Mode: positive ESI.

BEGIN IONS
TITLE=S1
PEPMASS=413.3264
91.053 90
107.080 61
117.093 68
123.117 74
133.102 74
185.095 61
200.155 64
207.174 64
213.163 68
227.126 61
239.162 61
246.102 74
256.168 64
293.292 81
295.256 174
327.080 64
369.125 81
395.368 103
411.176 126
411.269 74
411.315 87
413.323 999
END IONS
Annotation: Tentative composition C22H46NaO5+. Another ion of the same compound would help confirm this. It comes off at 439 s.

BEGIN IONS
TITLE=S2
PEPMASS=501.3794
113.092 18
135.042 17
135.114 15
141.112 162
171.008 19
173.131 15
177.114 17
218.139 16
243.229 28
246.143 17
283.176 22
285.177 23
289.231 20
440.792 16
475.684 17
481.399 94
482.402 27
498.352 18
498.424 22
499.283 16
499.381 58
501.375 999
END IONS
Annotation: Tentative composition C26H54NaO7+. Another ion of the same compound would help confirm this. It comes off at 440 s.

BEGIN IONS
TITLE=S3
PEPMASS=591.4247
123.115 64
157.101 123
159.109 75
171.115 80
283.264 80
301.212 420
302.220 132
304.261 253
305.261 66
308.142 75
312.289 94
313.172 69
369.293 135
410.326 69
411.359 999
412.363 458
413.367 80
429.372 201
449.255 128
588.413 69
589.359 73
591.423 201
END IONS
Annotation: C35H59O7+; most likely C35H58O7 as [M+H]+. No structure assigned. A better scan would help confirm this. Confidence 0.75. It comes off at 434 s.
Peak formulas, by exact mass: 591.423: C35H59O7+ (precursor); 449.255: C25H37O7+; 429.372: C29H49O2+; 411.359: C29H47O+; 369.293: C22H41O4+; 301.212: C20H29O2+; 283.264: C18H35O2+; 171.115: C13H15+; 157.101: C12H13+; 123.115: C9H15+
Ranked candidates for C35H58O7 [M+H]+: CCC(CCC(C)C1CCC2C3C(=O)C=C4CC(OC5OC(CO)C(O)C(O)C5O)CCC4(C)C3CCC12C)C(C)C: 0.33; not listed: 0.67

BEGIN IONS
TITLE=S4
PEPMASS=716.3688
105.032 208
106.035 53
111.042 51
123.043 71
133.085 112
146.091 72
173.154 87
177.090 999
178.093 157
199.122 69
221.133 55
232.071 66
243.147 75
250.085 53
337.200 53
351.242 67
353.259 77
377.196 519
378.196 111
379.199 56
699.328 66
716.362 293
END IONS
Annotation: Tentative composition C38H54NO12+. Another ion of the same compound would help confirm this. Confidence 0.67. It comes off at 439 s.
Peak formulas, by exact mass: 716.362: C38H54NO12+ (precursor); 699.328: C38H51O12+ (NH3 lost); 377.196: C21H29O6+; 337.200: C19H29O5+; 250.085: C16H12NO2+; 221.133: C17H17+; 177.090: C11H13O2+; 173.154: C10H21O2+; 133.085: C6H13O3+; 123.043: C7H7O2+; 111.042: C6H7O2+; 105.032: C7H5O+

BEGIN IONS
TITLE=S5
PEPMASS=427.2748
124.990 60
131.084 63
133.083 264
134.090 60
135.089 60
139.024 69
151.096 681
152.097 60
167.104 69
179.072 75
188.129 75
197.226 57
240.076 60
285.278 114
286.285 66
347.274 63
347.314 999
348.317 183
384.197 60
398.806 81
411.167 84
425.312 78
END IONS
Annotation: Tentatively 2-[2-(2-tetradecoxyethoxy)ethoxy]ethyl hydrogen sulfate, CCCCCCCCCCCCCCOCCOCCOCCOS(=O)(=O)O or a related isomer (C20H42O7S, [M+H]+). A better scan would help confirm this. Confidence 0.52. It comes off at 436 s.
Peak formulas, by exact mass: 347.314: C20H43O4+ (SO3 lost); 347.274: C19H39O5+ (CH4O2S lost); 285.278: C18H37O2+; 197.226: C14H29+; 179.072: C7H15O3S+; 167.104: C10H15O2+; 151.096: C6H15O4+; 139.024: C3H7O6+; 131.084: C10H11+; 124.990: C2H5O4S+
Ranked candidates for C20H42O7S [M+H]+: 2-[2-(2-tetradecoxyethoxy)ethoxy]ethyl hydrogen sulfate, CCCCCCCCCCCCCCOCCOCCOCCOS(=O)(=O)O: 0.52; not listed: 0.48

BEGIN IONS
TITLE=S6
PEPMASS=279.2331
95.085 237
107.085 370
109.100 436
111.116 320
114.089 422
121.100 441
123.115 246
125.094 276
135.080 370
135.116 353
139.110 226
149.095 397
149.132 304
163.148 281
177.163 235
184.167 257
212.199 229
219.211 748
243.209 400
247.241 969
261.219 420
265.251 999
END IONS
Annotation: Tentative composition C18H31O2+. Confidence 0.80. It comes off at 434 s.
Peak formulas, by exact mass: 261.219: C18H29O+ (H2O lost); 243.209: C18H27+ (2 H2O lost); 219.211: C16H27+ (C2H4O2 lost); 177.163: C13H21+; 163.148: C12H19+; 149.132: C11H17+; 149.095: C10H13O+; 139.110: C9H15O+; 135.116: C10H15+; 135.080: C9H11O+; 125.094: C8H13O+; 123.115: C9H15+; 121.100: C9H13+; 111.116: C8H15+; 109.100: C8H13+; 107.085: C8H11+; 95.085: C7H11+

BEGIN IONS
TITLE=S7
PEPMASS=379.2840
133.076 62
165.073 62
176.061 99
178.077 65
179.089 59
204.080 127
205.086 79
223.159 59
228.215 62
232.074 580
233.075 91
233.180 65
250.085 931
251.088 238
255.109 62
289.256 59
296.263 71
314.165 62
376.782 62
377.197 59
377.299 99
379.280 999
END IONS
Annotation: Composition C21H40NaO4+; not identified further. Another ion of the same compound would help confirm this. Some main peaks are unassigned, so the spectrum may be mixed. It comes off at 437 s.

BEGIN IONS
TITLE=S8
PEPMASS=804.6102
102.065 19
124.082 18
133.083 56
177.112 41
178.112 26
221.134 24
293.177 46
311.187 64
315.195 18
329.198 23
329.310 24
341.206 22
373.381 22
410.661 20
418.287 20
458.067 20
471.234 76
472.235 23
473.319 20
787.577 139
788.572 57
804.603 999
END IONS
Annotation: Tentative composition C40H86NO14+. Likely class: Organooxygen compounds. A better scan would help confirm this. Confidence 0.86. It comes off at 432 s.
Peak formulas, by exact mass: 804.603: C40H86NO14+ (precursor); 788.572: C39H82NO14+ (CH4 lost); 787.577: C40H83O14+ (NH3 lost); 373.381: C27H49+; 341.206: C22H29O3+; 315.195: C20H27O3+; 221.134: C17H17+; 177.112: C8H17O4+

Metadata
Organism or sample type: Homo sapiens
Mass spectrometer: maXis
Material: skin swab
Dataset: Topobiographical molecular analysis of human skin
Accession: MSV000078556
